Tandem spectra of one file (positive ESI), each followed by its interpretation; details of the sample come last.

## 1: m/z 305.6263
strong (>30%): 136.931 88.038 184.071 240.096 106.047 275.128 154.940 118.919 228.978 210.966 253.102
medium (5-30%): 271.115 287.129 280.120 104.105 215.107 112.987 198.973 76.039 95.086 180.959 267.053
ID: Fragments with one fitting formula: 104.105 C5H14NO+, 95.086 C7H11+, 88.038 C3H6NO2+, 76.039 C2H6NO2+. Often a marker: 104.105 (choline); isomers are possible. Retention 8.4 min.

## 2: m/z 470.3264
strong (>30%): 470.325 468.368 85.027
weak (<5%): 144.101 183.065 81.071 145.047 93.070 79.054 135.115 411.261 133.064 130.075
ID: Tentative composition C27H45NNaO4+. This ion alone may not settle the call. Retention 8.4 min.

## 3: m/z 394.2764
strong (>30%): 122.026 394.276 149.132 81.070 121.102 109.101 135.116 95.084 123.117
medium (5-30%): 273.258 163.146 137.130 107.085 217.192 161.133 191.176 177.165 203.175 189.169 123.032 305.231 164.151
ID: Main product ions: 149.132 C11H17+, 135.116 C10H15+, 122.026 C3H8NO2S+, 121.102 C9H13+, 109.101 C8H13+, 81.070 C6H9+. Tentatively S-geranylgeranyl-cysteine, CC(C)=CCCC(C)=CCCC(C)=CCCC(C)=CCSCC(N)C(=O)O or a related isomer (C23H39NO2S, [M+H]+). Likely class: Prenol lipids. Confidence 0.51. Retention 8.5 min.
Ranked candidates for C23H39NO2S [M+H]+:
  S-geranylgeranyl-cysteine, CC(C)=CCCC(C)=CCCC(C)=CCCC(C)=CCSCC(N)C(=O)O (43%)
  CC(C)=CCCC(C)=CCC(C=C(C)CCC=C(C)C)SCC(N)C(=O)O (6%)
  CC(C)=CCCC(C)=CCCC(C)=CCCC(C)=CCNC(CS)C(=O)O (5%)
  CC(C)=CCCC(C)=CCCC(C)=CCCC(C)=CCOC(=O)C(N)CS (3%)
  something else (43%)

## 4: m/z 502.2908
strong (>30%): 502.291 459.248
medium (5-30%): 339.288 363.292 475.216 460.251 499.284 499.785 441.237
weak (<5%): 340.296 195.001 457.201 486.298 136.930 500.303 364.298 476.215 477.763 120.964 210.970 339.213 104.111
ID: Fragment formulas: 459.248 C21H41NaO7P+, 441.237 C21H39NaO6P+, 195.001 C3H9NaO6P+. Likely formula C23H46NO7P ([M+Na]+, ion C23H46NNaO7P+). Likely class: Glycerophospholipids. Confidence 0.96. Retention 8.6 min.

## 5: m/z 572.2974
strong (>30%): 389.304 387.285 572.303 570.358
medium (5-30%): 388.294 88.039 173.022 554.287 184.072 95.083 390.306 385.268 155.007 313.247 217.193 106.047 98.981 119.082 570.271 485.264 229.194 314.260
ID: Losses from the precursor: H2O to 554.287. Fragments with one fitting formula: 88.039 C3H6NO2+. Retention 8.6 min.

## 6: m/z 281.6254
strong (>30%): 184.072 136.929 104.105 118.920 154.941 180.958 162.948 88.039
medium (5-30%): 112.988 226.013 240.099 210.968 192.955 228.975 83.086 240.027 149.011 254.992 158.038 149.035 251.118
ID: No annotation. Retention 8.6 min.

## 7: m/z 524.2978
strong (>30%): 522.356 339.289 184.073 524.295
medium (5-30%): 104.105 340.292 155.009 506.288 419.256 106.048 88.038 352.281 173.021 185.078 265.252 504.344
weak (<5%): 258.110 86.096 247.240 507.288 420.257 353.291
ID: Composition C24H47NO9P+; not identified further. Likely class: Glycerophospholipids. Confidence 1.00. Retention 8.7 min.

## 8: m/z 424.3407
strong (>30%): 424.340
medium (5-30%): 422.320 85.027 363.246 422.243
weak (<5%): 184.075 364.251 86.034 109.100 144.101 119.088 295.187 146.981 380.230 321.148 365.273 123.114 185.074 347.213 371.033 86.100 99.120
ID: Main product ions: 295.187 C17H27O4+, 144.101 C7H14NO2+, 109.100 C8H13+, 85.027 C4H5O2+. Tentative composition C25H46NO4+. Retention 8.8 min.

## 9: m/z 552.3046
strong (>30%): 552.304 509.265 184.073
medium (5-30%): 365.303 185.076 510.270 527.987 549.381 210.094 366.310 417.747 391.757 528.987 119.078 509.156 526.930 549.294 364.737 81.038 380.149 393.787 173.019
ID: Tentative composition C27H48NNaO7P+. This scan alone may not settle the call. Confidence 0.72. Retention 8.8 min.

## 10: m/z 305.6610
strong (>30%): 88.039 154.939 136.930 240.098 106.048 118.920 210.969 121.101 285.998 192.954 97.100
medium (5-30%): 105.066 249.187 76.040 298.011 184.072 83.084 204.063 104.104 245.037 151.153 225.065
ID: Fragments with one fitting formula: 97.100 C7H13+, 88.039 C3H6NO2+, 83.084 C6H11+, 76.040 C2H6NO2+. Retention 8.8 min.

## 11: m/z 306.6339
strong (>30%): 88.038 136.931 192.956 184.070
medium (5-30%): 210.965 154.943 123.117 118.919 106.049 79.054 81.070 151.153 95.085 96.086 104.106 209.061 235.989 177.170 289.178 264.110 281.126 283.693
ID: Fragments with one fitting formula: 106.049 C3H8NO3+, 104.106 C5H14NO+, 95.085 C7H11+, 88.038 C3H6NO2+, 81.070 C6H9+, 79.054 C6H7+. Retention 8.8 min.

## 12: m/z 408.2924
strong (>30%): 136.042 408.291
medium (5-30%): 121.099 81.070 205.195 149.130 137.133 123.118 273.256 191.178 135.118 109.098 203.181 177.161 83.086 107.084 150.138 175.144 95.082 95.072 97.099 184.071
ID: Assigned ions: 205.195 C15H25+, 149.130 C11H17+, 136.042 C4H10NO2S+, 81.070 C6H9+. Tentative composition C24H42NO2S+. Confidence 0.57. Retention 9.0 min.
Ranked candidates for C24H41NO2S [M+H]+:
  COC(=O)C(N)CSCC=C(C)CCC=C(C)CCC=C(C)CCC=C(C)C (15%)
  COCCNC(=S)OCC=C(C)CCC=C(C)CCC=C(C)CCC=C(C)C (3%)
  something else (82%)

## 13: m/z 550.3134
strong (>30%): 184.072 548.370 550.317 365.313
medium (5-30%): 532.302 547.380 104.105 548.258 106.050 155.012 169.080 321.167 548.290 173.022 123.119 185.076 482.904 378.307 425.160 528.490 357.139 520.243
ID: Losses from the precursor: H2O to 532.302. Fragments with one fitting formula: 106.050 C3H8NO3+, 104.105 C5H14NO+. Often a marker: 104.105 (choline); isomers are possible. Retention 9.0 min.

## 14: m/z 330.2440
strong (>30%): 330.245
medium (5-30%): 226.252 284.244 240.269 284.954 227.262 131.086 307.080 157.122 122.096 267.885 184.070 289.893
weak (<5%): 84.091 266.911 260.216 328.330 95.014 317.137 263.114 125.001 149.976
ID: Fragments with one fitting formula: 157.122 C9H17O2+, 122.096 C8H12N+. Retention 9.0 min.

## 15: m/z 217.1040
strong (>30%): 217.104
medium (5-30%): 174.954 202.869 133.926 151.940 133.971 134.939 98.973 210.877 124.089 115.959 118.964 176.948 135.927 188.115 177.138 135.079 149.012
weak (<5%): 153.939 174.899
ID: Reads as inorganic or metal-containing ion. This scan alone may not settle the call. Confidence 0.70. Retention 9.0 min.

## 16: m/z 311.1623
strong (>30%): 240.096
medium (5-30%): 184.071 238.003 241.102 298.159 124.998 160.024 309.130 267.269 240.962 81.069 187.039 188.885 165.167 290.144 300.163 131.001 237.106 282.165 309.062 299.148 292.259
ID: Tentative composition C20H23O3+. This spectrum alone may not be enough to confirm it. Some main peaks are unassigned, so the spectrum may be mixed. Retention 9.1 min.

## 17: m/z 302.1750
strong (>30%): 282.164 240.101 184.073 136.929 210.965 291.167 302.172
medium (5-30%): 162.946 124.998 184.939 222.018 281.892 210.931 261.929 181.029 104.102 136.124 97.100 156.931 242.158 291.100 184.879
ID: Fragments with one fitting formula: 97.100 C7H13+. Retention 9.1 min.

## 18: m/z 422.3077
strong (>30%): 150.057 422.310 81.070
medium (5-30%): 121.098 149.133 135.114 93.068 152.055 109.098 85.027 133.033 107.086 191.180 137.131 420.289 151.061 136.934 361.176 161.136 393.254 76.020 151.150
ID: Fragments with one fitting formula: 149.133 C11H17+, 137.131 C10H17+, 107.086 C8H11+, 81.070 C6H9+. Retention 9.2 min.

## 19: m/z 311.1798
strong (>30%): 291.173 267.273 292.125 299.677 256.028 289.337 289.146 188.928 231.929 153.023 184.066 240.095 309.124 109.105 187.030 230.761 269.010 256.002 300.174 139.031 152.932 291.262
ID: Losses from the precursor: HF to 291.173. Retention 9.3 min.

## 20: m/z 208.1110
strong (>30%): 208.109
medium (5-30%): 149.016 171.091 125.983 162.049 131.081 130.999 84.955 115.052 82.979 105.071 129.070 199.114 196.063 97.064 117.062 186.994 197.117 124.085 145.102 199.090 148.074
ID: Fragments with one fitting formula: 129.070 C10H9+. Retention 9.4 min.

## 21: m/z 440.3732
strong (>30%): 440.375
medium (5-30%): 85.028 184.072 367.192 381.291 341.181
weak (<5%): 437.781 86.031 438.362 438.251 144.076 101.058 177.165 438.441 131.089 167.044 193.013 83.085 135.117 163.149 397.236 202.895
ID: Fragments with one fitting formula: 135.117 C10H15+, 85.028 C4H5O2+, 83.085 C6H11+. Retention 9.4 min.

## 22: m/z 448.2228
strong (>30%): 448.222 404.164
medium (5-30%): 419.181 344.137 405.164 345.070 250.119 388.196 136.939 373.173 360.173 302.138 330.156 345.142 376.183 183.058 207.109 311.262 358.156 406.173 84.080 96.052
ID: Losses from the precursor: C3H6 to 406.173. Fragments with one fitting formula: 84.080 C5H10N+. Often a marker: 84.080 (lysine or pipecolate immonium); isomers are possible. Retention 9.4 min.

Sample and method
Organism or sample type: Mus musculus
Mass spectrometer: maXis
Sample metadata: health: autism spectrum disorder model
Study: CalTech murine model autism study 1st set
